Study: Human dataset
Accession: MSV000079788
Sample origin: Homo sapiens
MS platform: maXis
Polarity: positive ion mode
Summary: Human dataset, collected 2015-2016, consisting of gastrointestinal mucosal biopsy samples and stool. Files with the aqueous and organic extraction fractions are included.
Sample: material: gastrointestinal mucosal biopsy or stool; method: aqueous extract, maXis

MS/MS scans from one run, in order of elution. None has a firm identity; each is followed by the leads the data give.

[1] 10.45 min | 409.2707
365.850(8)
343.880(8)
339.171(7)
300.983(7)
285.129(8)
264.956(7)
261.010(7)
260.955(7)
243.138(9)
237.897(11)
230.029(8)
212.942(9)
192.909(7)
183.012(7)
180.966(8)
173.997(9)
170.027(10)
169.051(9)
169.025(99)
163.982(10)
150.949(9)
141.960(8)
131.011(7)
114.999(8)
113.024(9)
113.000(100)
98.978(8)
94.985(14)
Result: Small ions: 113.024 C5H5O3+.

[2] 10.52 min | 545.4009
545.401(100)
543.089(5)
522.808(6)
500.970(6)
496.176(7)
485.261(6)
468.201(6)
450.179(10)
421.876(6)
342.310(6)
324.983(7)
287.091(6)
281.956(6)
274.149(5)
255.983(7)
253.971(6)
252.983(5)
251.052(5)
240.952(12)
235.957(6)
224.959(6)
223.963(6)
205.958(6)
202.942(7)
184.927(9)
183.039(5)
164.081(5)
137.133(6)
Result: Tentative composition C28H58NaO8+. Another ion of the same compound would help confirm this.

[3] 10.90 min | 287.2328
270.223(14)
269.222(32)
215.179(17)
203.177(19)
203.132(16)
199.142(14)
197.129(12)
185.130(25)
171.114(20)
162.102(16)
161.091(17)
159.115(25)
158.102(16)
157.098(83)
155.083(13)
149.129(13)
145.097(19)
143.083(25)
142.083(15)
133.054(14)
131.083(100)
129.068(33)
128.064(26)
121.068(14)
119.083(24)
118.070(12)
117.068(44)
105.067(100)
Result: Precursor loses H2O to 269.222.

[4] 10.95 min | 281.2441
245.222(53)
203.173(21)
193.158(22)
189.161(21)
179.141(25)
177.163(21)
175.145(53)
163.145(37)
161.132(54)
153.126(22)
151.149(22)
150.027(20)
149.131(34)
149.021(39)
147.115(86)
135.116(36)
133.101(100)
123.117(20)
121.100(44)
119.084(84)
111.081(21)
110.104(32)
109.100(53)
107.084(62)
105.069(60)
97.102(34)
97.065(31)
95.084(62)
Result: Likely formula C18H32O2 ([M+H]+, ion C18H33O2+). Estimated probability 0.80.
Fragment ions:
  m/z 193.158 C13H21O+ loss of C5H12O
  m/z 179.141 C12H19O+
  m/z 177.163 C13H21+
  m/z 153.126 C10H17O+
  m/z 151.149 C11H19+
  m/z 147.115 C11H15+
  m/z 135.116 C10H15+
  m/z 133.101 C10H13+
  m/z 123.117 C9H15+
  m/z 121.100 C9H13+
  m/z 111.081 C7H11O+
  m/z 109.100 C8H13+
  m/z 107.084 C8H11+
  m/z 105.069 C8H9+
  m/z 97.102 C7H13+
  m/z 97.065 C6H9O+
  m/z 95.084 C7H11+

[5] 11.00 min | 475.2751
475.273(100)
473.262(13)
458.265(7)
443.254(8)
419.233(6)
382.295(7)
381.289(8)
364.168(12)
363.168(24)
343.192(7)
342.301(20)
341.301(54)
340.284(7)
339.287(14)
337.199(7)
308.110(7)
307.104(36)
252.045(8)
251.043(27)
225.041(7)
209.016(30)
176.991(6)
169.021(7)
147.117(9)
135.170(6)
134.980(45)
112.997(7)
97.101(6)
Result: Tentative composition C22H45NaO7P+. This scan alone may not settle the call.

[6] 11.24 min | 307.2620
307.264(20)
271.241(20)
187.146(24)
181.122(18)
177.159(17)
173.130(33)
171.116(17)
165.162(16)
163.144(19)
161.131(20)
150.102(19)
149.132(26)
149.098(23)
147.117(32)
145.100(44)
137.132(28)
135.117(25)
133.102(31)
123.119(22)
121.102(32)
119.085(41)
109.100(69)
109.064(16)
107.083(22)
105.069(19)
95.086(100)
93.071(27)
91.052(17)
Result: Tentatively the lipid FA 20:3 (C20H34O2, [M+H]+). Estimated probability 0.52.
Fragment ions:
  m/z 307.264 C20H35O2+ precursor
  m/z 271.241 C20H31+ loss of 2 H2O
  m/z 181.122 C11H17O2+
  m/z 165.162 C12H21+
  m/z 161.131 C12H17+
  m/z 149.132 C11H17+
  m/z 147.117 C11H15+
  m/z 145.100 C11H13+
  m/z 137.132 C10H17+
  m/z 135.117 C10H15+
  m/z 133.102 C10H13+
  m/z 121.102 C9H13+
  m/z 119.085 C9H11+
  m/z 109.100 C8H13+
  m/z 109.064 C7H9O+
  m/z 105.069 C8H9+
  m/z 95.086 C7H11+

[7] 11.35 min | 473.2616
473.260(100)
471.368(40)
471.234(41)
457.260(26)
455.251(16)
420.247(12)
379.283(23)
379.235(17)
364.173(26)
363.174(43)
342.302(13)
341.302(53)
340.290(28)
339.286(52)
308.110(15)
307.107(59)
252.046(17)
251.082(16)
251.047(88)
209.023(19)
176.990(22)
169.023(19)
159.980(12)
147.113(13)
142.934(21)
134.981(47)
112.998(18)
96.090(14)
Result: Tentative composition C22H43NaO7P+. This scan alone may not settle the call.

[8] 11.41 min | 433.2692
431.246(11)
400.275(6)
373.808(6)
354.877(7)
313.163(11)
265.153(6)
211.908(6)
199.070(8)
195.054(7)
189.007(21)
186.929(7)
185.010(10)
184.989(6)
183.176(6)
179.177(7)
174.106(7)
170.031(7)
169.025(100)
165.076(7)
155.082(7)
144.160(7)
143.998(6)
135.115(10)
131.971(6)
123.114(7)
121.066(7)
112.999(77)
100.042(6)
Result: Tentative composition C22H42O6P+. This scan alone may not settle the call. Estimated probability 0.78.
Fragment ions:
  m/z 169.025 C4H10O5P+
  m/z 155.082 C5H16O3P+
  m/z 121.066 C8H9O+
  m/z 112.999 CH6O4P+

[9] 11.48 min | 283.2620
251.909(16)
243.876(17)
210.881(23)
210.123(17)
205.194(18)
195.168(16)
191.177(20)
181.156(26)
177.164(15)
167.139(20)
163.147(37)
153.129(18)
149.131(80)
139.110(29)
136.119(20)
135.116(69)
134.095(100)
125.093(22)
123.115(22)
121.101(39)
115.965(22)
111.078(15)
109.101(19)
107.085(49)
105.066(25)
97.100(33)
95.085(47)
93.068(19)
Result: The ion is C18H35O2+. This scan alone may not settle the call. Much of the strong signal is not assigned to this ion.

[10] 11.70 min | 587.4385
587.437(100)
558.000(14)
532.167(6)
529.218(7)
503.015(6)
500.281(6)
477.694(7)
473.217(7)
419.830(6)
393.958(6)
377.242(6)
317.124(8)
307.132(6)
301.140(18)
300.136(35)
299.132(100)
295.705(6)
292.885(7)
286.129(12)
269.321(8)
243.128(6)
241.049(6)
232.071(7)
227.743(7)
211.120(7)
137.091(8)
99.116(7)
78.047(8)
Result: Small ions: 99.116 C7H15+.

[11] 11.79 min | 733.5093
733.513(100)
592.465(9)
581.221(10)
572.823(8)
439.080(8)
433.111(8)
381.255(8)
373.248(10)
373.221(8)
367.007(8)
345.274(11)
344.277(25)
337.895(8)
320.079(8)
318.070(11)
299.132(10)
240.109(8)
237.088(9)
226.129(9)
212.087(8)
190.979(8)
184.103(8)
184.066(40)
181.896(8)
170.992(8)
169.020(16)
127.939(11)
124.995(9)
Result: Tentative composition C41H75NaO7P+. Another ion of the same compound would help confirm this.

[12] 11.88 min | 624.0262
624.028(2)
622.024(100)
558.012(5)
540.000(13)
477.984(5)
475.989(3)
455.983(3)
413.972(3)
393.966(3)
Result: Reads as inorganic or metal-containing ion. This scan alone may not settle the call. Estimated probability 0.69.

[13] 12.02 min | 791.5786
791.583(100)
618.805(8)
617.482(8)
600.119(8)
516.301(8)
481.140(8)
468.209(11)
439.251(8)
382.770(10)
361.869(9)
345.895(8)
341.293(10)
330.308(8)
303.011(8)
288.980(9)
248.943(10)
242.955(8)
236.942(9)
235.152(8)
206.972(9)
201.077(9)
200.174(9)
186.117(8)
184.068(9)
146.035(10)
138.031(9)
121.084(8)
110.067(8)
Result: Tentative composition C46H81NO7P+. The selected precursor is its M+1 isotope peak.

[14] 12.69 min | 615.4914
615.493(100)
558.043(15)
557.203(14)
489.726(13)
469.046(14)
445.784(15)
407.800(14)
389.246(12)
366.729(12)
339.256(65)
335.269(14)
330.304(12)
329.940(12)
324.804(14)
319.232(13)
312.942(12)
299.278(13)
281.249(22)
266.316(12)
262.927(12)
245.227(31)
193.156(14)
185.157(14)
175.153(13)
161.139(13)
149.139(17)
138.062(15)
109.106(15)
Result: Small ions: 161.139 C6H17N4O+, 149.139 C5H17N4O+.

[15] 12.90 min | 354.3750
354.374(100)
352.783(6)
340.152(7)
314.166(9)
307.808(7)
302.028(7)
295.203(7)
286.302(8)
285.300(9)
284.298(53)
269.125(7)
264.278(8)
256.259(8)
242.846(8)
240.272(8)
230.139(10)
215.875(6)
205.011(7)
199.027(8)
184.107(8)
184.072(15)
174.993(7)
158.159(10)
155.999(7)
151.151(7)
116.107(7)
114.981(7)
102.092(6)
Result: The ion is C23H48NO+. This scan alone may not settle the call.

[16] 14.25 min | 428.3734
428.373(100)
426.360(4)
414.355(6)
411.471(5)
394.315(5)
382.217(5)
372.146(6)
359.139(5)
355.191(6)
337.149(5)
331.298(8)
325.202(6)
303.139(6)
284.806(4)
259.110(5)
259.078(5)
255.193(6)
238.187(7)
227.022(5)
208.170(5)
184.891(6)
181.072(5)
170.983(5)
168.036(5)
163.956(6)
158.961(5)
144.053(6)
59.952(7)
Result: Tentative composition C25H50NO4+. This scan alone may not settle the call.

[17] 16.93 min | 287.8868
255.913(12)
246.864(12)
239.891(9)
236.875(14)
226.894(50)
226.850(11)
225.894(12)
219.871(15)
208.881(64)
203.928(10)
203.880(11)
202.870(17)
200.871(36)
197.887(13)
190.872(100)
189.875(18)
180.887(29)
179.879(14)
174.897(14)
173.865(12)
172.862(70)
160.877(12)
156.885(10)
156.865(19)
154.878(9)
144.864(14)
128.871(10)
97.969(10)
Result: Reads as inorganic or metal-containing ion. This scan alone may not settle the call. Estimated probability 0.74.
